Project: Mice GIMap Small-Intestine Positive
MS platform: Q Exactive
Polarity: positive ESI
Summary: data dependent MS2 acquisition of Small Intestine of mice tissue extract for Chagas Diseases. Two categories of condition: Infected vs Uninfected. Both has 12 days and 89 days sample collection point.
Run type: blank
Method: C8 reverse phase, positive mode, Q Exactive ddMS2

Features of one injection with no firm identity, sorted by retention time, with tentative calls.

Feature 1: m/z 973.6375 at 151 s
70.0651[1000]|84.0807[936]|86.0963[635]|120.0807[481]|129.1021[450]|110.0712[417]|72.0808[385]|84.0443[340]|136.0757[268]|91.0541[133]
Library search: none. No formula scored well. Fragments with one fitting formula: 136.0757 C8H10NO+, 129.1021 C6H13N2O+, 120.0807 C8H10N+, 110.0712 C5H8N3+, 91.0541 C7H7+, 86.0963 C5H12N+, 84.0807 C5H10N+, 84.0443 C4H6NO+, 72.0808 C4H10N+, 70.0651 C4H8N+.

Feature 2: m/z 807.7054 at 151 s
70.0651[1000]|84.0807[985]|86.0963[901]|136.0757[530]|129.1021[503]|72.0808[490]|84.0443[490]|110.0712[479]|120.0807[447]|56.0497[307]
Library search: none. No formula scored well. Fragments with one fitting formula: 136.0757 C8H10NO+, 129.1021 C6H13N2O+, 120.0807 C8H10N+, 110.0712 C5H8N3+, 86.0963 C5H12N+, 84.0807 C5H10N+, 84.0443 C4H6NO+, 72.0808 C4H10N+, 70.0651 C4H8N+, 56.0497 C3H6N+.

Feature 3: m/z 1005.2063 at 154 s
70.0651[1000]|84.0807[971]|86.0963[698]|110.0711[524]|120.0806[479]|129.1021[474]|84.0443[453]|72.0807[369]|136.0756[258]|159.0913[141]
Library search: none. No formula scored well. Fragments with one fitting formula: 159.0913 C10H11N2+, 136.0756 C8H10NO+, 129.1021 C6H13N2O+, 120.0806 C8H10N+, 110.0711 C5H8N3+, 86.0963 C5H12N+, 84.0807 C5H10N+, 84.0443 C4H6NO+, 72.0807 C4H10N+, 70.0651 C4H8N+.

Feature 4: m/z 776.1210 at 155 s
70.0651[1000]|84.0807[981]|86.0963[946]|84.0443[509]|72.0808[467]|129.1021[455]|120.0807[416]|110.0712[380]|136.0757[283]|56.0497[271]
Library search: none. No formula scored well. Fragments with one fitting formula: 136.0757 C8H10NO+, 129.1021 C6H13N2O+, 120.0807 C8H10N+, 110.0712 C5H8N3+, 86.0963 C5H12N+, 84.0807 C5H10N+, 84.0443 C4H6NO+, 72.0808 C4H10N+, 70.0651 C4H8N+, 56.0497 C3H6N+.

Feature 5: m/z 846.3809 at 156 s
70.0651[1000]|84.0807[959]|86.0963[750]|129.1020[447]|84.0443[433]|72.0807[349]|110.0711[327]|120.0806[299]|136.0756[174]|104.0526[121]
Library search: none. No formula scored well. Fragments with one fitting formula: 136.0756 C8H10NO+, 129.1020 C6H13N2O+, 120.0806 C8H10N+, 110.0711 C5H8N3+, 86.0963 C5H12N+, 84.0807 C5H10N+, 84.0443 C4H6NO+, 72.0807 C4H10N+, 70.0651 C4H8N+.

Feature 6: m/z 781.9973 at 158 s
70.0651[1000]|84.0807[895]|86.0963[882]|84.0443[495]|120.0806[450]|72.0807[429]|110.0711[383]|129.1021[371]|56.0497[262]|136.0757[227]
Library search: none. No formula scored well. Fragments with one fitting formula: 136.0757 C8H10NO+, 129.1021 C6H13N2O+, 120.0806 C8H10N+, 110.0711 C5H8N3+, 86.0963 C5H12N+, 84.0807 C5H10N+, 84.0443 C4H6NO+, 72.0807 C4H10N+, 70.0651 C4H8N+, 56.0497 C3H6N+.

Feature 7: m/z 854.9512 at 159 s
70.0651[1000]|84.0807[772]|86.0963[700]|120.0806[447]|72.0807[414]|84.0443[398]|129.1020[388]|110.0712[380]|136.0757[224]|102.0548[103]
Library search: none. No formula scored well. Fragments with one fitting formula: 136.0757 C8H10NO+, 129.1020 C6H13N2O+, 120.0806 C8H10N+, 110.0712 C5H8N3+, 102.0548 C4H8NO2+, 86.0963 C5H12N+, 84.0807 C5H10N+, 84.0443 C4H6NO+, 72.0807 C4H10N+, 70.0651 C4H8N+.

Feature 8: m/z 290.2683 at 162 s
290.2685[1000] = C16H36NO3+ precursor|242.2478[337] = C15H32NO+ (loss of CH4O2)|88.0756[316] = C4H10NO+|121.0282[115]|57.0700[82] = C4H9+|74.0599[79] = C3H8NO+|56.0497[78] = C3H6N+|118.0859[68] = C5H12NO2+|58.0654[56] = C3H8N+|122.0808[34] = C4H12NO3+
[M+H]+ of C16H35NO3; a weak lead is N,N-bis(2-hydroxyethyl)dodecan-1-amine oxide, CCCCCCCCCCCC[N+]([O-])(CCO)CCO or something close to it. Likely class: Organonitrogen compounds.
Possible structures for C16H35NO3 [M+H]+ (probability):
  51% N,N-bis(2-hydroxyethyl)dodecan-1-amine oxide, CCCCCCCCCCCC[N+]([O-])(CCO)CCO
  49% something else

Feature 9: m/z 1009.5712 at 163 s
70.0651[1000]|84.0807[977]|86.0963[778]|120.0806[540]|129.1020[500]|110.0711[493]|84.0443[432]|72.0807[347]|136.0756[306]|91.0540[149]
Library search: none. No formula scored well. Fragments with one fitting formula: 136.0756 C8H10NO+, 129.1020 C6H13N2O+, 120.0806 C8H10N+, 110.0711 C5H8N3+, 91.0540 C7H7+, 86.0963 C5H12N+, 84.0807 C5H10N+, 84.0443 C4H6NO+, 72.0807 C4H10N+, 70.0651 C4H8N+.

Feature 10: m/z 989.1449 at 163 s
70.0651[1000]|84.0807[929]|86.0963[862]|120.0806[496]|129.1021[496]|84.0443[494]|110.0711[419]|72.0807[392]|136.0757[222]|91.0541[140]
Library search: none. No formula scored well. Fragments with one fitting formula: 136.0757 C8H10NO+, 129.1021 C6H13N2O+, 120.0806 C8H10N+, 110.0711 C5H8N3+, 91.0541 C7H7+, 86.0963 C5H12N+, 84.0807 C5H10N+, 84.0443 C4H6NO+, 72.0807 C4H10N+, 70.0651 C4H8N+.

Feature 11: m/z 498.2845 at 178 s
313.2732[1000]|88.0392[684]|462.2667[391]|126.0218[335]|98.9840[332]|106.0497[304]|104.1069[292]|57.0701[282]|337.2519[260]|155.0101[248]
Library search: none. No formula scored well. Fragments with one fitting formula: 106.0497 C3H8NO3+, 104.1069 C5H14NO+, 88.0392 C3H6NO2+, 57.0701 C4H9+.

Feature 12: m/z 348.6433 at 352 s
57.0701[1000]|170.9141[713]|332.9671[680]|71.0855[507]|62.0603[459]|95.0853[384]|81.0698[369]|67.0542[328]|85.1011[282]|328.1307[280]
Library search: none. No formula scored well. Fragments with one fitting formula: 95.0853 C7H11+, 85.1011 C6H13+, 81.0698 C6H9+, 71.0855 C5H11+, 67.0542 C5H7+, 62.0603 C2H8NO+, 57.0701 C4H9+.

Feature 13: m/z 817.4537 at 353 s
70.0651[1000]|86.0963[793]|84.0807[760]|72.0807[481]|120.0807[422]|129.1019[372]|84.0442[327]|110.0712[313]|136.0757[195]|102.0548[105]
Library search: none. No formula scored well. Fragments with one fitting formula: 136.0757 C8H10NO+, 129.1019 C6H13N2O+, 120.0807 C8H10N+, 110.0712 C5H8N3+, 102.0548 C4H8NO2+, 86.0963 C5H12N+, 84.0807 C5H10N+, 84.0442 C4H6NO+, 72.0807 C4H10N+, 70.0651 C4H8N+.

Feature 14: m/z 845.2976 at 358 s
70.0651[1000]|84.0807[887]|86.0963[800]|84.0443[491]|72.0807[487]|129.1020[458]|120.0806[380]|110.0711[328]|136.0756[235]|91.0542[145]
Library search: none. No formula scored well. Fragments with one fitting formula: 136.0756 C8H10NO+, 129.1020 C6H13N2O+, 120.0806 C8H10N+, 110.0711 C5H8N3+, 91.0542 C7H7+, 86.0963 C5H12N+, 84.0807 C5H10N+, 84.0443 C4H6NO+, 72.0807 C4H10N+, 70.0651 C4H8N+.

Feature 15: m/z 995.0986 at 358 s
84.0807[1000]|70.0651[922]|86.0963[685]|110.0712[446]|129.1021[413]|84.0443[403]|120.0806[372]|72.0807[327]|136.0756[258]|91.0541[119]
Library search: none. No formula scored well. Fragments with one fitting formula: 136.0756 C8H10NO+, 129.1021 C6H13N2O+, 120.0806 C8H10N+, 110.0712 C5H8N3+, 91.0541 C7H7+, 86.0963 C5H12N+, 84.0807 C5H10N+, 84.0443 C4H6NO+, 72.0807 C4H10N+, 70.0651 C4H8N+.

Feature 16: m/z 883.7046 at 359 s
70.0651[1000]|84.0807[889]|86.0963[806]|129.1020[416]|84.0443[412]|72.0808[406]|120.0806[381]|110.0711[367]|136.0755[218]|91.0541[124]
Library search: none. No formula scored well. Fragments with one fitting formula: 136.0755 C8H10NO+, 129.1020 C6H13N2O+, 120.0806 C8H10N+, 110.0711 C5H8N3+, 91.0541 C7H7+, 86.0963 C5H12N+, 84.0807 C5H10N+, 84.0443 C4H6NO+, 72.0808 C4H10N+, 70.0651 C4H8N+.

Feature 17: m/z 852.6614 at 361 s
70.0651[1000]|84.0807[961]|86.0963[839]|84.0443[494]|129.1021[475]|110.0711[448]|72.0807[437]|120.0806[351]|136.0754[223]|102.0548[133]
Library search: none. No formula scored well. Fragments with one fitting formula: 136.0754 C8H10NO+, 129.1021 C6H13N2O+, 120.0806 C8H10N+, 110.0711 C5H8N3+, 102.0548 C4H8NO2+, 86.0963 C5H12N+, 84.0807 C5H10N+, 84.0443 C4H6NO+, 72.0807 C4H10N+, 70.0651 C4H8N+.

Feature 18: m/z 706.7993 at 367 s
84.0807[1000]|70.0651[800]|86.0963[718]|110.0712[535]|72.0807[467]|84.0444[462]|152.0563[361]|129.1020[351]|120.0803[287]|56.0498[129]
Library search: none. No formula scored well. Fragments with one fitting formula: 129.1020 C6H13N2O+, 120.0803 C8H10N+, 110.0712 C5H8N3+, 86.0963 C5H12N+, 84.0807 C5H10N+, 84.0444 C4H6NO+, 72.0807 C4H10N+, 70.0651 C4H8N+, 56.0498 C3H6N+.

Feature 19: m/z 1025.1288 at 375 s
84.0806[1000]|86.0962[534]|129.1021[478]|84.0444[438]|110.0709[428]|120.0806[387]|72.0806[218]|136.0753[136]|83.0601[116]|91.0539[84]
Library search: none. No formula scored well. Fragments with one fitting formula: 136.0753 C8H10NO+, 129.1021 C6H13N2O+, 120.0806 C8H10N+, 110.0709 C5H8N3+, 91.0539 C7H7+, 86.0962 C5H12N+, 84.0806 C5H10N+, 84.0444 C4H6NO+, 83.0601 C4H7N2+, 72.0806 C4H10N+.

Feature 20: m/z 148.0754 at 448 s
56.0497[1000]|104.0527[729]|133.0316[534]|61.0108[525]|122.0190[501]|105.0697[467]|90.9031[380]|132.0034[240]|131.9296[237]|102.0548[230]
Tentative composition C9H10NO+. Some main peaks are unassigned, so the spectrum may be mixed.
